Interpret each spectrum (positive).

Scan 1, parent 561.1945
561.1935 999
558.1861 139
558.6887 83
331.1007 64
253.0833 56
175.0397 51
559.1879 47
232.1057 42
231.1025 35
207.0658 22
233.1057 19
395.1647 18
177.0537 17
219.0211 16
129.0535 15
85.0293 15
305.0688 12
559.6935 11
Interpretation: Ion C26H34NaO12+, likely [M+Na]+ of C26H34O12; structure open. It comes off at 2.9 min.

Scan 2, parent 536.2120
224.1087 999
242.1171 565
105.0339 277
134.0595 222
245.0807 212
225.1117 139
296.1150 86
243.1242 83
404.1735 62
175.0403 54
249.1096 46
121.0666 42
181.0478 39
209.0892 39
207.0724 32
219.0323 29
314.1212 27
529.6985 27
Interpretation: Best ion formula, uncertain: C26H34NO11+. It comes off at 2.6 min.
Fragment ions: 105.0339: C7H5O+; 134.0595: C8H8NO+; 242.1171: C15H16NO2+; 245.0807: C14H13O4+

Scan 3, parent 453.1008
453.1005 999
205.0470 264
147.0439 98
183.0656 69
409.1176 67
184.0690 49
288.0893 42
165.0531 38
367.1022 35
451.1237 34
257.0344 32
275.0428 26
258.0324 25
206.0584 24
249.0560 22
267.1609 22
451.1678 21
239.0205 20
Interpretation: Best ion formula, uncertain: C18H22NaO12+. It comes off at 2.9 min.
Fragment ions: 147.0439: C9H7O2+; 165.0531: C7H10NaO3+; 183.0656: C9H11O4+; 205.0470: C9H10NaO4+; 367.1022: C17H19O9+; 453.1005: precursor

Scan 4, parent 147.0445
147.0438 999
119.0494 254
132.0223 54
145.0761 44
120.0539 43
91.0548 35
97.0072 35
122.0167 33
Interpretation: Best ion formula, uncertain: C9H7O2+. It comes off at 2.9 min.
Fragment ions: 91.0548: C7H7+; 119.0494: C8H7O+; 147.0438: precursor

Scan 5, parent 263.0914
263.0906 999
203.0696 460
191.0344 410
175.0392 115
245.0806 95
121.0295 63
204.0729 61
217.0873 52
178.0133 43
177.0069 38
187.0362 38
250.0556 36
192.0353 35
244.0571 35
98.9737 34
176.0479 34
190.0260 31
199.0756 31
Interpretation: Ion formula C14H15O5+; adduct and structure open. This scan alone may not settle the call. It comes off at 2.7 min.
Fragment ions: 121.0295: C7H5O2+; 175.0392: C10H7O3+; 191.0344: C10H7O4+; 199.0756: C13H11O2+; 203.0696: C12H11O3+; 245.0806: C14H13O4+; 263.0906: precursor
Candidates for C14H14O5 [M+H]+, with the chance of each: Khellactone, CC1(C)Oc2ccc3ccc(=O)oc3c2C(O)C1O (23%); CC1(C)Oc2ccc3c(=O)ccoc3c2C(O)C1O (8%); Rutaretin, CC(C)(O)C1Cc2cc3ccc(=O)oc3c(O)c2O1 (6%); CC1(C)Oc2cc3oc(=O)ccc3cc2C(O)C1O (6%); not listed (57%)

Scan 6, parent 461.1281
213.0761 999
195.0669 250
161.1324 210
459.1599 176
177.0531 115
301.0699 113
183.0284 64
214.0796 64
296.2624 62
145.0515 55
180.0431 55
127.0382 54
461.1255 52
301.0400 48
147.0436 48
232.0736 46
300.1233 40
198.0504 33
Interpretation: Ion C19H25O13+, likely [M+H]+ of C19H24O13; structure open. This scan alone may not settle the call. It comes off at 3.0 min.
Fragment ions: 127.0382: C6H7O3+; 147.0436: C9H7O2+; 161.1324: C12H17+; 183.0284: C8H7O5+; 213.0761: C10H13O5+; 301.0400: C8H13O12+; 301.0699: C16H13O6+; 461.1255: precursor

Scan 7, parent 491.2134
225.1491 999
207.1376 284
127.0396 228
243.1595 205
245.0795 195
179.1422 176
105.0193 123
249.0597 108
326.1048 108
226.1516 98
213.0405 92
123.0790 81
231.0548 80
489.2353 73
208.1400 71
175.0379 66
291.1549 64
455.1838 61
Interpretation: Best ion formula, uncertain: C22H35O12+. This ion alone may not settle the call. It comes off at 2.7 min.
Fragment ions: 105.0193: C3H5O4+; 127.0396: C6H7O3+; 207.1376: C13H19O2+; 213.0405: C9H9O6+; 225.1491: C13H21O3+; 243.1595: C13H23O4+

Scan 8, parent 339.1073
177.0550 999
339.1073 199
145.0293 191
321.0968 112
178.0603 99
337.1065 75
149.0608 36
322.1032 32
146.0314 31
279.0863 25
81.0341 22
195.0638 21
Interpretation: [M+H-H2O]+ of C16H20O9; a weak lead is HY-N2723, COc1cc(C=CC(=O)OCC2OC(O)C(O)C(O)C2O)ccc1O or something close to it. Class: Cinnamic acids and derivatives. It comes off at 2.8 min.
Fragment ions: 145.0293: C9H5O2+; 177.0550: C10H9O3+; 321.0968: C16H17O7+; 339.1073: precursor
Candidates for C16H20O9 [M+H-H2O]+, with the chance of each: HY-N2723, COc1cc(C=CC(=O)OCC2OC(O)C(O)C(O)C2O)ccc1O (19%); Feruloyl Hexoside, COc1cc(C=CC(=O)OC2OC(CO)C(O)C(O)C2O)ccc1O (14%); not listed (67%)

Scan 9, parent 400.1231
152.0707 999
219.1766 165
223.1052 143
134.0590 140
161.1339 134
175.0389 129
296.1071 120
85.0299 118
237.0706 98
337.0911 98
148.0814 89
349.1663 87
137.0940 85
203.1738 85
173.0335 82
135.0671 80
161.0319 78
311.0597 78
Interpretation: Ion C17H22NO10+, likely [M+H]+ of C17H21NO10; structure open. This scan alone may not settle the call. It comes off at 3.0 min.
Fragment ions: 152.0707: C8H10NO2+; 175.0389: C10H7O3+; 337.0911: C16H17O8+
Candidates for C17H21NO10 [M+H]+, with the chance of each: CNc1ccccc1C(=O)OC1OC(COC(=O)CC(=O)O)C(O)C(O)C1O (in silico) (11%); not listed (89%)

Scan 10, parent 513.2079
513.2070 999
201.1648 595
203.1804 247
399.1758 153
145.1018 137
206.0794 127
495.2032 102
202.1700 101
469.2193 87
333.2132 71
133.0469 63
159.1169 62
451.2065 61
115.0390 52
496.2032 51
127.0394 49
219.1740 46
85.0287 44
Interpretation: Precursor loses CO2 to 469.2193. Fragments with one fitting formula: 159.1169 C12H15+, 145.1018 C11H13+, 127.0394 C6H7O3+, 115.0390 C5H7O3+, 85.0287 C4H5O2+. Ranked ion formulas (unconfirmed): C19H39NaO12P+ (83% of fragment height). It comes off at 3.0 min.

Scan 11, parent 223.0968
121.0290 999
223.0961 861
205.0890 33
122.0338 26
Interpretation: Ion C12H15O4+, likely [M+H]+ of C12H14O4; structure open. Class: Benzene and substituted derivatives. It comes off at 2.5 min.
Fragment ions: 121.0290: C7H5O2+; 223.0961: precursor

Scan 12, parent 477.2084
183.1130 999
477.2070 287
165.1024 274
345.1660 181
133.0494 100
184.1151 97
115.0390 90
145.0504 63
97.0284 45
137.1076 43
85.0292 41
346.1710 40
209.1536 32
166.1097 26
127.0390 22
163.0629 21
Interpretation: Best ion formula, uncertain: C20H33N2O11+. This ion alone may not settle the call. It comes off at 2.6 min.
Fragment ions: 85.0292: C4H5O2+; 97.0284: C5H5O2+; 115.0390: C5H7O3+; 133.0494: C5H9O4+; 137.1076: C8H13N2+; 145.0504: C6H9O4+; 165.1024: C9H13N2O+; 183.1130: C9H15N2O2+; 345.1660: C15H25N2O7+

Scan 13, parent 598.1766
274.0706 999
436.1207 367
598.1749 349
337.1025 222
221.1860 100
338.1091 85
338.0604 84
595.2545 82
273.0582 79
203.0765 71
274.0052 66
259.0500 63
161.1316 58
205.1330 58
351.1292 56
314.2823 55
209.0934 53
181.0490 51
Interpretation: Best ion formula, uncertain: C26H32NO15+. It comes off at 2.7 min.
Fragment ions: 181.0490: C9H9O4+; 274.0052: C5H8NO12+; 274.0706: C14H12NO5+; 338.1091: C12H20NO10+; 351.1292: C14H23O10+; 436.1207: C17H24O13+•; 598.1749: precursor

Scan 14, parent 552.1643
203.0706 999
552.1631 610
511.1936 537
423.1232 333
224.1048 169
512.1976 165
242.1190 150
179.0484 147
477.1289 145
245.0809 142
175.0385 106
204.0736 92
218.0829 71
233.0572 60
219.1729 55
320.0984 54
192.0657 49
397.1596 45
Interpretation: Ion C24H30N3O10S+, likely [M+H]+ of C24H29N3O10S; structure open. Class: Carboxylic acids and derivatives. It comes off at 2.6 min.
Fragment ions: 175.0385: C10H7O3+; 192.0657: C10H10NO3+; 203.0706: C12H11O3+; 224.1048: C12H16O4+•; 320.0984: C12H18NO9+; 423.1232: C19H23N2O7S+; 552.1631: precursor
Candidates for C24H29N3O10S [M+H]+, with the chance of each: CC1(C)Oc2ccc3ccc(=O)oc3c2C(SCC(NC(=O)CCC(N)C(=O)O)C(=O)NCC(=O)O)C1O (in silico) (16%); not listed (84%)

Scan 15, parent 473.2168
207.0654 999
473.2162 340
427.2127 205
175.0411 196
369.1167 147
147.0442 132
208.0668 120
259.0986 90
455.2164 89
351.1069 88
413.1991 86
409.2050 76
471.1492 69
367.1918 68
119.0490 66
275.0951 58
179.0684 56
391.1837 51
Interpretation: Ion C26H33O8+, likely [M+H]+ of C26H32O8; structure open. It comes off at 2.8 min.
Fragment ions: 119.0490: C8H7O+; 147.0442: C9H7O2+; 207.0654: C11H11O4+; 351.1069: C17H19O8+; 367.1918: C23H27O4+; 427.2127: C25H31O6+; 473.2162: precursor

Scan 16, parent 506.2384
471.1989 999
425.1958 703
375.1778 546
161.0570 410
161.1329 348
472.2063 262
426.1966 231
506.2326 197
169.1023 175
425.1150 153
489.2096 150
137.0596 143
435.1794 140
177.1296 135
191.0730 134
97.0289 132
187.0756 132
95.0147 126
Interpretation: Best ion formula, uncertain: C26H36NO9+. This scan alone may not settle the call. It comes off at 2.6 min.

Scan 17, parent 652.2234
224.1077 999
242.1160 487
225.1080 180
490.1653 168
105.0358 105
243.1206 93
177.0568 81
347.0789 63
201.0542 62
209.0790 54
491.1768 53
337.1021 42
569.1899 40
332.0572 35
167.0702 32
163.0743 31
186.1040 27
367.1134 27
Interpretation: Best ion formula, uncertain: C30H38NO15+. It comes off at 2.8 min.
Fragment ions: 201.0542: C12H9O3+; 224.1077: C15H14NO+; 242.1160: C12H18O5+•; 491.1768: C21H31O13+

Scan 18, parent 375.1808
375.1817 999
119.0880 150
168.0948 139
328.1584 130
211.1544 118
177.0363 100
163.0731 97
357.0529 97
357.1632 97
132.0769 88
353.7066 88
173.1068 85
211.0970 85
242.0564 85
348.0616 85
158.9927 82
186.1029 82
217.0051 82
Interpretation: Best ion formula, uncertain: C21H27O6+. It comes off at 2.6 min.

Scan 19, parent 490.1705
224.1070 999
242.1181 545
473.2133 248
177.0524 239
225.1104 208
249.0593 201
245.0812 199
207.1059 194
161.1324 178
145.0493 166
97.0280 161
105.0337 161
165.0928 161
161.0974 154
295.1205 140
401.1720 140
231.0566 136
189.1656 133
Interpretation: Ion C24H28NO10+, likely [M+H]+ of C24H27NO10; structure open. This scan alone may not settle the call. It comes off at 3.0 min.
Fragment ions: 97.0280: C5H5O2+; 105.0337: C7H5O+; 145.0493: C6H9O4+; 161.1324: C12H17+; 224.1070: C15H14NO+; 242.1181: C15H16NO2+; 245.0812: C14H13O4+; 295.1205: C18H17NO3+•
Candidates for C24H27NO10 [M+H]+, with the chance of each: O=C(O)CC(=O)OCC1OC(OC(CNC(=O)c2ccccc2)c2ccccc2)C(O)C(O)C1O (in silico) (16%); not listed (84%)

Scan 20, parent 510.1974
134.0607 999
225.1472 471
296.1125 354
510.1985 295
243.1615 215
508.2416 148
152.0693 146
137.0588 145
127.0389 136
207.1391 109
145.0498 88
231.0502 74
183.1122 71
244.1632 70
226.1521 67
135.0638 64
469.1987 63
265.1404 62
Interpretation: Ion C24H32NO11+, likely [M+H]+ of C24H31NO11; structure open. It comes off at 2.7 min.
Fragment ions: 127.0389: C6H7O3+; 134.0607: C8H8NO+; 145.0498: C6H9O4+; 207.1391: C13H19O2+; 231.0502: C9H11O7+; 243.1615: C16H21NO+•; 296.1125: C14H18NO6+; 510.1985: precursor

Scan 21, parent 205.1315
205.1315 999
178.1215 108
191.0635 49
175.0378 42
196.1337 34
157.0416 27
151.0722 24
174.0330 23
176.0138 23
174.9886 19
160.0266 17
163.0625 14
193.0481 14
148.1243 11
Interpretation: Best ion formula, uncertain: C10H18N2NaO+. This scan alone may not settle the call. It comes off at 2.9 min.

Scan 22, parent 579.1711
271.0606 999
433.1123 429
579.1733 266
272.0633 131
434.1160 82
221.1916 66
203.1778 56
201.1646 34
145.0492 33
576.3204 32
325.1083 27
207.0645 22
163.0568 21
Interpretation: [M+H]+ of C27H30O14; a weak lead is Isorhoifolin, CC1OC(OCC2OC(Oc3cc(O)c4c(=O)cc(-c5ccc(O)cc5)oc4c3)C(O)C(O)C2O)C(O)C(O)C1O or something close to it. It comes off at 2.7 min.
Fragment ions: 271.0606: C15H11O5+; 433.1123: C21H21O10+; 579.1733: precursor
Candidates for C27H30O14 [M+H]+, with the chance of each: Isorhoifolin, CC1OC(OCC2OC(Oc3cc(O)c4c(=O)cc(-c5ccc(O)cc5)oc4c3)C(O)C(O)C2O)C(O)C(O)C1O (66%); not listed (34%)

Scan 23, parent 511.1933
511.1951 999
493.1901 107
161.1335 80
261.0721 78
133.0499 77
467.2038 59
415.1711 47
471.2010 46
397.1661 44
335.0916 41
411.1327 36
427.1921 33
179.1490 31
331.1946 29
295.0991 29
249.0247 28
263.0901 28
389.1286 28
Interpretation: Best ion formula, uncertain: C26H32NaO9+. This scan alone may not settle the call. It comes off at 2.6 min.

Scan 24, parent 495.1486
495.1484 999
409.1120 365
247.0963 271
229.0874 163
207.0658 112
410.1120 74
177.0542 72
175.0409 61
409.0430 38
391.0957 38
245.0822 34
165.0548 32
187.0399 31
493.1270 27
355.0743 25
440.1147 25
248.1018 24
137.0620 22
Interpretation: Likely COc1cc(C=CC(=O)OCC2OC(OC(C)(C)C(=O)O)C(O)C(O)C2O)cc(OC)c1O or a close isomer (C21H28O12, [M+Na]+). It comes off at 2.8 min.
Fragment ions: 165.0548: C9H9O3+; 177.0542: C10H9O3+; 187.0399: C11H7O3+; 207.0658: C11H11O4+; 247.0963: C14H15O4+; 495.1484: precursor
Candidates for C21H28O12 [M+Na]+, with the chance of each: COc1cc(C=CC(=O)OCC2OC(OC(C)(C)C(=O)O)C(O)C(O)C2O)cc(OC)c1O (71%); not listed (29%)

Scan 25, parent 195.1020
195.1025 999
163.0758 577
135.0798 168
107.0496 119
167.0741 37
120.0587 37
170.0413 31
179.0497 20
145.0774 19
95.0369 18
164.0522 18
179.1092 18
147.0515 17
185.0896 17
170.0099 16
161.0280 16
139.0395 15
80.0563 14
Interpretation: Ion C11H15O3+, likely [M+H]+ of C11H14O3; structure open. This scan alone may not settle the call. It comes off at 3.0 min.
Fragment ions: 107.0496: C7H7O+; 135.0798: C9H11O+; 163.0758: C10H11O2+; 195.1025: precursor
Candidates for C11H14O3 [M+H]+, with the chance of each: 2,6-Dimethoxy-4-(1-propenyl)phenol, CC=Cc1cc(OC)c(O)c(OC)c1 (22%); COC(=O)C1=CC(=O)C2CCCCC12 (12%); COC(=O)c1coc2c1C(C)CCC2 (11%); not listed (55%)

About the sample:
Source: Citrus sinensis
Acquired on: maXis 4G
Preparation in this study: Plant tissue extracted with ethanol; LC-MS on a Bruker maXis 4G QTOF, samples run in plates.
Material: Leaf
Strain: Valencia
Genotype: rootstock: Swingle
Hlb disease rating: 5
Data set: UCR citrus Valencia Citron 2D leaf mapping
